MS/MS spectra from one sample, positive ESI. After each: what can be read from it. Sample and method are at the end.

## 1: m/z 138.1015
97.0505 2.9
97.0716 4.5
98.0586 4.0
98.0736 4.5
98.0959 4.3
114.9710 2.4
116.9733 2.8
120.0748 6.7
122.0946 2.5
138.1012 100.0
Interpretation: Tentative composition C7H12N3+. A better scan would help confirm this. tR 14.6 min.

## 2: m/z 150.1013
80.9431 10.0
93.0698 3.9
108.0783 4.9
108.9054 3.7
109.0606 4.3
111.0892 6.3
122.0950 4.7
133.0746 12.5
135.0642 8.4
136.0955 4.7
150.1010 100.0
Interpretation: Tentative composition C8H12N3+. A better scan would help confirm this. tR 14.6 min.

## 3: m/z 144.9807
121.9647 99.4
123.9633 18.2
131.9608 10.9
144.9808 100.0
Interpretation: Reads as inorganic or metal-containing ion. tR 14.6 min.

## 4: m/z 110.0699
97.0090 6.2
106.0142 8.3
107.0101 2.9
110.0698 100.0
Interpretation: Ion C5H8N3+, likely [M+H]+ of C5H7N3; structure open. tR 14.6 min.

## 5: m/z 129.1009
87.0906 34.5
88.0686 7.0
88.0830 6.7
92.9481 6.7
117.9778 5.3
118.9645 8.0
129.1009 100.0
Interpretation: Ion C6H13N2O+, likely [M+H]+ of C6H12N2O; structure open. A better scan would help confirm this. tR 14.6 min.
Possible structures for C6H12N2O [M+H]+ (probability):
1-Acetylpiperazine, CC(=O)N1CCNCC1, p=0.11
not listed, p=0.89

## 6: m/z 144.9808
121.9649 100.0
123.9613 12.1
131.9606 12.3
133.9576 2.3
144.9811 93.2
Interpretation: Reads as inorganic or metal-containing ion. tR 14.6 min.

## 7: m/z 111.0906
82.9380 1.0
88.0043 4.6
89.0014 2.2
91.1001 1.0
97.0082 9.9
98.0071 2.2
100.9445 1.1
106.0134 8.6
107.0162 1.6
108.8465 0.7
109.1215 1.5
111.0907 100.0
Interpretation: Tentative composition C6H11N2+. A better scan would help confirm this. tR 14.6 min.

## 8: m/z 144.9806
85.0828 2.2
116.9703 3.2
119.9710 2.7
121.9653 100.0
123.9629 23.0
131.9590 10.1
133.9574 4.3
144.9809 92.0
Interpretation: Reads as inorganic or metal-containing ion. tR 14.6 min.

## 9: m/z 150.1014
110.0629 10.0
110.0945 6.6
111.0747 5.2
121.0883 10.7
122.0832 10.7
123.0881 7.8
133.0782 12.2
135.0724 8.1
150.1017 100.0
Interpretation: Tentative composition C8H12N3+. A better scan would help confirm this. tR 14.6 min.

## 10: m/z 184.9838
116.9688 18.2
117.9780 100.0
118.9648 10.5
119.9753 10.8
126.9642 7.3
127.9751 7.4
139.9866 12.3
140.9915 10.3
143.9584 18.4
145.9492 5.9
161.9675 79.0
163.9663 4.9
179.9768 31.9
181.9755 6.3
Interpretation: Reads as inorganic or metal-containing ion. tR 14.6 min.

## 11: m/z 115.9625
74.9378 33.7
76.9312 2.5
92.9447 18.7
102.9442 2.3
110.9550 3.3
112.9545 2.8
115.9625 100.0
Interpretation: Reads as inorganic or metal-containing ion. A better scan would help confirm this. tR 14.6 min.

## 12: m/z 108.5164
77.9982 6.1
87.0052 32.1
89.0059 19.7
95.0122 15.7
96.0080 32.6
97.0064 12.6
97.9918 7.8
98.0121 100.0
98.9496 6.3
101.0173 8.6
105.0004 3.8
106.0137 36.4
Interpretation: Unknown. tR 14.6 min.

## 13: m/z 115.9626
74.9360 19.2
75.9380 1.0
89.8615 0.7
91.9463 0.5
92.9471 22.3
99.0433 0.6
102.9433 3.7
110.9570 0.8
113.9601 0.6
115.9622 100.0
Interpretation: Reads as inorganic or metal-containing ion. A better scan would help confirm this. tR 14.7 min.

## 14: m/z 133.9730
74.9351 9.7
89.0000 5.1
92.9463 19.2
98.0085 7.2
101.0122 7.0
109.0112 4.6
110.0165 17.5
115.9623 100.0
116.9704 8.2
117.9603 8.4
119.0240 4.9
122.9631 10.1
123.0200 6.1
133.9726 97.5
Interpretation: Reads as inorganic or metal-containing ion. tR 14.7 min.

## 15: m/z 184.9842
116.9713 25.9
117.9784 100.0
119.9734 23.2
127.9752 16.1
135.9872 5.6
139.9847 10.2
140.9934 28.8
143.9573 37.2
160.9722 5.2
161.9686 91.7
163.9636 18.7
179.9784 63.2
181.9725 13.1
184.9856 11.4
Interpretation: Reads as inorganic or metal-containing ion. tR 14.7 min.

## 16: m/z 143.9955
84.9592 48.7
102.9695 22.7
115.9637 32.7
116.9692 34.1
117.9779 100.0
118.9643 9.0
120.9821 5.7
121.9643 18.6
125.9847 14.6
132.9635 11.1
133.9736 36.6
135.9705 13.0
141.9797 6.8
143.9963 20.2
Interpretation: Reads as inorganic or metal-containing ion. tR 14.7 min.

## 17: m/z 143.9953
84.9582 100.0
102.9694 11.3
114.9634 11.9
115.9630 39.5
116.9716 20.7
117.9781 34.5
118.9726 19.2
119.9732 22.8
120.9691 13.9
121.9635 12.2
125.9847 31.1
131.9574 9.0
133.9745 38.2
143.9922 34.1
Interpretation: Reads as inorganic or metal-containing ion. tR 14.7 min.

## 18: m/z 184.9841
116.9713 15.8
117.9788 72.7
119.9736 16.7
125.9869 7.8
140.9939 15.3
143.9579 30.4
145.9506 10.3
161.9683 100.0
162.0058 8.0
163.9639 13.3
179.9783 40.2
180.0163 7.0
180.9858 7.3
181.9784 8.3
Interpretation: Reads as inorganic or metal-containing ion. tR 14.7 min.

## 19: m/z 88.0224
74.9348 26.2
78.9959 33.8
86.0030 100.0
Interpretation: Tentative composition C3H6NS+. A better scan would help confirm this. tR 14.7 min.

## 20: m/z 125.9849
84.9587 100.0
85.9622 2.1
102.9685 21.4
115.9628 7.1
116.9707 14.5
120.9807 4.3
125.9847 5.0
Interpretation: Likely calcium adduct ion: CaC3H4NO2+. tR 14.7 min.

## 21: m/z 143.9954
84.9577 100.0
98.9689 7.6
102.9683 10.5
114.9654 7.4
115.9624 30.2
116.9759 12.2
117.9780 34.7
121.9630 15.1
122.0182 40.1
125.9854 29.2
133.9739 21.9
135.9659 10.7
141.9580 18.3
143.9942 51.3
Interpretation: Reads as inorganic or metal-containing ion. tR 14.7 min.

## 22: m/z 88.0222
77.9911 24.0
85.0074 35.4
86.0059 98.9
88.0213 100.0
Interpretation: The ion is C3H6NS+. A better scan would help confirm this. tR 14.7 min.

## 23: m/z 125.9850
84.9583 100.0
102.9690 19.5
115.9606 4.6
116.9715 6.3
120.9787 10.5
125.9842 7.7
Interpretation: Likely calcium adduct ion: CaC3H4NO2+. tR 14.7 min.

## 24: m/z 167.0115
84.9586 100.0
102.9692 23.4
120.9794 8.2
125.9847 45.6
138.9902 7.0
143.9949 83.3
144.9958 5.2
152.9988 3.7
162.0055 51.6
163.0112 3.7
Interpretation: Reads as inorganic or metal-containing ion. tR 14.7 min.

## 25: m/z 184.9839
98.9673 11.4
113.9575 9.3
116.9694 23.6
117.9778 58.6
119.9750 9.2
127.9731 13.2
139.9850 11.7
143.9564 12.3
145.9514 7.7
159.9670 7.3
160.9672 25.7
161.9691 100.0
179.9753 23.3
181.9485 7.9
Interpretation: Reads as inorganic or metal-containing ion. tR 14.7 min.

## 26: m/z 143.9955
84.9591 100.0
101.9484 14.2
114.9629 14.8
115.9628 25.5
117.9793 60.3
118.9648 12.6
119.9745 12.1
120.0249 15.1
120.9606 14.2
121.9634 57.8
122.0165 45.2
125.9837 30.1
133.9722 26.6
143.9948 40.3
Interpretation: Reads as inorganic or metal-containing ion. tR 14.7 min.

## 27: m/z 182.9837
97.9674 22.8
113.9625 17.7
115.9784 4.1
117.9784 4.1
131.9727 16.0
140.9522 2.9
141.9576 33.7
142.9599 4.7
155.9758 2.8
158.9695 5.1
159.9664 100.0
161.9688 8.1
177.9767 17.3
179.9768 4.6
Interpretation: Reads as inorganic or metal-containing ion. tR 14.7 min.

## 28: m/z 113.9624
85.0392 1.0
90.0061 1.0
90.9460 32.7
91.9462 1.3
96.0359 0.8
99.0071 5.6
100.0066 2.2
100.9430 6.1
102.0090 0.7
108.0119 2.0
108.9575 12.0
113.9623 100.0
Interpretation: Reads as inorganic or metal-containing ion. A better scan would help confirm this. tR 14.7 min.

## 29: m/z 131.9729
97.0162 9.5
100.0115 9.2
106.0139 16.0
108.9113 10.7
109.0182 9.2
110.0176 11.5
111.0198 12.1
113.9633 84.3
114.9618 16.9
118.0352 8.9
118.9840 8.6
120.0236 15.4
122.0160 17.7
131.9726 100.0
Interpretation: Likely iron adduct ion: FeC2H6NO2+. A better scan would help confirm this. tR 14.7 min.

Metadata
Organism or sample type: Citrus sinensis
MS platform: maXis 4G
Preparation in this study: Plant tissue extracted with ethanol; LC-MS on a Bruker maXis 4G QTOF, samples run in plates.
Run details: material: Roots; health: Sick; hlb disease rating: 3; genotype: rootstock: Sour Orange; strain: Parson Brown
Study: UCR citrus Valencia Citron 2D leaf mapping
